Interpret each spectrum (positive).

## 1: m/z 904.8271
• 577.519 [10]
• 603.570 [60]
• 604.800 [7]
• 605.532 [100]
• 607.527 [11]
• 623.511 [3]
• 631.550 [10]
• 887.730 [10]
Ion formula probably C57H110NO6+. This scan alone may not settle the call. Eluted at 28.6 min.

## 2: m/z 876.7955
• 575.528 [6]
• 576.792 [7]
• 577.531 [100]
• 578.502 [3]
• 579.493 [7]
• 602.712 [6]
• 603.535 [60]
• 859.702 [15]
Composition C55H106NO6+; not identified further. Eluted at 28.9 min.

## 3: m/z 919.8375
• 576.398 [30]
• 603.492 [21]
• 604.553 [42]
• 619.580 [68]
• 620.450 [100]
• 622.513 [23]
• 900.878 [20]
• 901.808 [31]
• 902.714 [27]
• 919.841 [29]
Ion formula probably C57H111N2O6+. Another ion of the same compound would help confirm this. Eluted at 28.3 min.

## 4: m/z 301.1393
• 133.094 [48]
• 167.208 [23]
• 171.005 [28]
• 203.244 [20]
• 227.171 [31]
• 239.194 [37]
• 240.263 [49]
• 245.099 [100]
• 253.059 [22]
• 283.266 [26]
Ion formula probably C16H22NaO4+. This scan alone may not settle the call. Eluted at 29.4 min.

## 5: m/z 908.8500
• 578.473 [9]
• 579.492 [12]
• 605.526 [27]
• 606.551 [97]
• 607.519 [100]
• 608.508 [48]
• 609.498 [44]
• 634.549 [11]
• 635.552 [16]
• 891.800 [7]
Ion formula probably C57H112NO6+. The selected precursor is its M+2 isotope peak. Eluted at 28.8 min.

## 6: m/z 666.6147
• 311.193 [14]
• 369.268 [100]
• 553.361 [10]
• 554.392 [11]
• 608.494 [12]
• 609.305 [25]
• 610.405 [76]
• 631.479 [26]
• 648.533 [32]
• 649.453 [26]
Ion formula probably C45H80NO2+. This scan alone may not settle the call. Much of the strong signal is not assigned to this ion. Eluted at 29.0 min.

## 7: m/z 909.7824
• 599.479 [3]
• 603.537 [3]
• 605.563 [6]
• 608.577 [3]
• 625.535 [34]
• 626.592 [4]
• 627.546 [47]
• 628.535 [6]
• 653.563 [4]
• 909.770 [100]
Composition C57H106NaO6+; not identified further. This scan alone may not settle the call. Eluted at 28.4 min.

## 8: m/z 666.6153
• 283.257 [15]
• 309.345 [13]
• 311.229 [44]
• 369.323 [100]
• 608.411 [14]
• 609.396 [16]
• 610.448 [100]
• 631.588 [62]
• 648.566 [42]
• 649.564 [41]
Ion formula probably C45H80NO2+. This scan alone may not settle the call. Much of the strong signal is not assigned to this ion. Eluted at 29.5 min.

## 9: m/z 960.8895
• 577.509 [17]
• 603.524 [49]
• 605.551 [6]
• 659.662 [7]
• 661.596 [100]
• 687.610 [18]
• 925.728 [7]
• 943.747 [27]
Composition C61H118NO6+; not identified further. Eluted at 29.2 min.

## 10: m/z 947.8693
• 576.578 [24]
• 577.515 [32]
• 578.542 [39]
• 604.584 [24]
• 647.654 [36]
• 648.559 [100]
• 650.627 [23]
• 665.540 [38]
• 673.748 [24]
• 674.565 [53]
Ion formula probably C59H115N2O6+. Another ion of the same compound would help confirm this. Eluted at 28.8 min.

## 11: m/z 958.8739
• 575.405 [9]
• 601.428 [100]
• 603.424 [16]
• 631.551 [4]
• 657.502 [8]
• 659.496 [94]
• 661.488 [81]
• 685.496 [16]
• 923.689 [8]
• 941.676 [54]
Ion formula probably C61H116NO6+. Much of the strong signal is not assigned to this ion. Eluted at 28.8 min.

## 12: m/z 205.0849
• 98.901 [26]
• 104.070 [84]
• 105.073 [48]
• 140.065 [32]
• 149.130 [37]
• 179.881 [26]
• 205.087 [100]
Composition C12H13O3+; not identified further. This scan alone may not settle the call. Eluted at 29.0 min.

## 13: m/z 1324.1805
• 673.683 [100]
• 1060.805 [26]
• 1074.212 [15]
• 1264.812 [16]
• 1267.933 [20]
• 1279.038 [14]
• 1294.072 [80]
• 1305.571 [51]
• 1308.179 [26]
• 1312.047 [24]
Composition C90H156NaO4+; not identified further. Another ion of the same compound would help confirm this. Eluted at 28.8 min.

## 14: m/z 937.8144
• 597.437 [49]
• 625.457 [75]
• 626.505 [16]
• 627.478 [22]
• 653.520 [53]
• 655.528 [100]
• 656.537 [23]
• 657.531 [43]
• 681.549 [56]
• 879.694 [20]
Composition C59H110NaO6+; not identified further. Another ion of the same compound would help confirm this. Eluted at 28.9 min.

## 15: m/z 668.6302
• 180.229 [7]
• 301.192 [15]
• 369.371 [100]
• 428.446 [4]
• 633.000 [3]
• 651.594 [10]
Ion formula probably C45H82NO2+. Eluted at 28.8 min.
Assigned peaks: 428.446 C27H58NO2+; 369.371 C24H49O2+

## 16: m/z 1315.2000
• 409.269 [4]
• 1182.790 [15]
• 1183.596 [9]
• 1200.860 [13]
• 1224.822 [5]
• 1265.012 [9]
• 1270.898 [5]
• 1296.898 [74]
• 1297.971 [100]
Composition C90H156NO4+; not identified further. Another ion of the same compound would help confirm this. Eluted at 28.2 min.

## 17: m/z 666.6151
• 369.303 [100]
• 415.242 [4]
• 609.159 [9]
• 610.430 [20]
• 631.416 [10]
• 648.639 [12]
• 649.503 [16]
Composition C45H80NO2+; not identified further. Likely class: Steroids and steroid derivatives. This scan alone may not settle the call. Eluted at 28.6 min.
Assigned peaks: 369.303 C25H39NO+•

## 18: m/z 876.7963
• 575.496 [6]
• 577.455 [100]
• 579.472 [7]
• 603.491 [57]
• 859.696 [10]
Ion formula probably C55H106NO6+. This scan alone may not settle the call. Much of the strong signal is not assigned to this ion. Eluted at 28.3 min.

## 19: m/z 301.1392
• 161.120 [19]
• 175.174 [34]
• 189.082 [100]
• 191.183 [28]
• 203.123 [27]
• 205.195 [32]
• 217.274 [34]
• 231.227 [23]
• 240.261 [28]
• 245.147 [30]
Composition C16H22NaO4+; not identified further. This scan alone may not settle the call. Much of the strong signal is not assigned to this ion. Eluted at 28.6 min.

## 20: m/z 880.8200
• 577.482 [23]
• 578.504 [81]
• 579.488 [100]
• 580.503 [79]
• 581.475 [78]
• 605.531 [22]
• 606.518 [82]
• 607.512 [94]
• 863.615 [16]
Ion formula probably C55H108NO6+. The selected precursor is its M+2 isotope peak. Eluted at 28.3 min.

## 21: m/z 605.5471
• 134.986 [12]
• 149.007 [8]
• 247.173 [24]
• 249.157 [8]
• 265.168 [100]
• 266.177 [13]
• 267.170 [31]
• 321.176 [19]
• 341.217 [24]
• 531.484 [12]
Composition C39H73O4+; not identified further. This scan alone may not settle the call. Eluted at 28.4 min.

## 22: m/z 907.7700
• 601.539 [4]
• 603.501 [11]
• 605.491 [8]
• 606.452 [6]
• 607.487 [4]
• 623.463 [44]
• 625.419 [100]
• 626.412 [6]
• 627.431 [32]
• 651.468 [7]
Ion formula probably C57H104NaO6+. Another ion of the same compound would help confirm this. Eluted at 28.0 min.

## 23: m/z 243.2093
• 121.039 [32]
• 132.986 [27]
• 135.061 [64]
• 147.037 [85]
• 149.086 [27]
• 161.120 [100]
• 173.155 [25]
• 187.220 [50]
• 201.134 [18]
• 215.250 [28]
Composition C18H27+; not identified further. This scan alone may not settle the call. Much of the strong signal is not assigned to this ion. Eluted at 28.2 min.

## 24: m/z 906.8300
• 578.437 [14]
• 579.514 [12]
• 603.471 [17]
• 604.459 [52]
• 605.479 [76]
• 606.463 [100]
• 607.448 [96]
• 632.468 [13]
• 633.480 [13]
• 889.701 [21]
Ion formula probably C57H110NO6+. The selected precursor is its M+2 isotope peak. Eluted at 28.3 min.

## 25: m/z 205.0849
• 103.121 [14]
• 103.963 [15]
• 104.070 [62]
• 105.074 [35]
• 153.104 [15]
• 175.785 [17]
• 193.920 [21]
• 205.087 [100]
Ion formula probably C12H13O3+. This scan alone may not settle the call. Eluted at 29.6 min.

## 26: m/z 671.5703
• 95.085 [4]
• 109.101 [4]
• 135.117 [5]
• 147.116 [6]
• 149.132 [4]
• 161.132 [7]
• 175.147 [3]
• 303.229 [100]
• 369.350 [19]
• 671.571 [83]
Tentatively the lipid CE 18:2 (C45H76O2, [M+Na]+). Eluted at 29.4 min.
Assigned peaks: 671.571 C45H76NaO2+ precursor; 303.229 C18H32NaO2+; 161.132 C12H17+; 147.116 C11H15+; 135.117 C10H15+; 109.101 C8H13+

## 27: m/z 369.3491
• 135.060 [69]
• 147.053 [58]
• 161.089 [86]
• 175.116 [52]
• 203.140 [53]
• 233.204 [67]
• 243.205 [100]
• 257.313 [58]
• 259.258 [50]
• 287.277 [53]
Ion formula probably C27H45+. This scan alone may not settle the call. Much of the strong signal is not assigned to this ion. Eluted at 28.8 min.

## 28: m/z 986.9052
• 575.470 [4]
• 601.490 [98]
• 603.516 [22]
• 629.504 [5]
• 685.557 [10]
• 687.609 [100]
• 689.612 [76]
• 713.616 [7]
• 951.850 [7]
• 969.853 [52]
Composition C63H120NO6+; not identified further. This scan alone may not settle the call. Eluted at 29.2 min.

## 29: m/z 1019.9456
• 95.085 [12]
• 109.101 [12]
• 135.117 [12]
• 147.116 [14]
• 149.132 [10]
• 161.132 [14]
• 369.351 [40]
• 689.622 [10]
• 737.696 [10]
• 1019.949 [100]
Ion C72H123O2+, likely [M+H]+ of C72H122O2; structure open. This scan alone may not settle the call. Eluted at 28.7 min.
Ranked candidates for C72H122O2 [M+H]+: CC(C)CCCC(C)C1CCC2C3CC=C4CC(CCCCCCCCC=CCCCCCCCC(=O)OC5CCC6(C)C(=CCC7C6CCC6(C)C(C(C)CCCC(C)C)CCC76)C5)CCC4(C)C3CCC12C, p=0.25; other, p=0.75
Assigned peaks: 1019.949 C72H123O2+ precursor; 737.696 C54H89+; 689.622 C48H81O2+; 369.351 C27H45+; 161.132 C12H17+; 149.132 C11H17+; 147.116 C11H15+; 135.117 C10H15+; 109.101 C8H13+; 95.085 C7H11+

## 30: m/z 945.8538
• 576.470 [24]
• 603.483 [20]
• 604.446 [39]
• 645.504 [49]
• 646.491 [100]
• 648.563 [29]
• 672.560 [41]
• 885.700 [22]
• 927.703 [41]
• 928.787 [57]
Ion formula probably C59H113N2O6+. Another ion of the same compound would help confirm this. Much of the strong signal is not assigned to this ion. Eluted at 28.5 min.

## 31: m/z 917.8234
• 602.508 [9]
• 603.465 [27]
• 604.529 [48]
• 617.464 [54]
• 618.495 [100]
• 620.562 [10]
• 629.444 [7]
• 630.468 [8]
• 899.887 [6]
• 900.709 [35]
Ion formula probably C57H109N2O6+. Another ion of the same compound would help confirm this. Eluted at 28.1 min.
Assigned peaks: 620.562 C39H74NO4+; 618.495 C37H66N2O5+•; 604.529 C38H70NO4+

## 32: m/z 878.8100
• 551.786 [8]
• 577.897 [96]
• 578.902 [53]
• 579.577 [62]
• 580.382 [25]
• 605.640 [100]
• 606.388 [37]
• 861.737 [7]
Ion formula probably C55H108NO6+. This scan alone may not settle the call. Much of the strong signal is not assigned to this ion. Eluted at 28.3 min.

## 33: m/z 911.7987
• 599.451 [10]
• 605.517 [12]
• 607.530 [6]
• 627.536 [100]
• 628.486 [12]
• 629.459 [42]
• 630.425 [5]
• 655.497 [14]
Composition C57H108NaO6+; not identified further. This scan alone may not settle the call. Eluted at 28.8 min.

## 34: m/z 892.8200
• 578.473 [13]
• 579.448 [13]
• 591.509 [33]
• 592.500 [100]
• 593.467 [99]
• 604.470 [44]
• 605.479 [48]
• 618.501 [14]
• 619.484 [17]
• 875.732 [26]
Ion formula probably C56H108NO6+. The selected precursor is its M+2 isotope peak. Eluted at 28.1 min.

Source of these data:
Mass spectrometer: LTQ Velos ETD
Run type: pooled QC
Method: LC-MS/MS lipidomics positive mode
Study: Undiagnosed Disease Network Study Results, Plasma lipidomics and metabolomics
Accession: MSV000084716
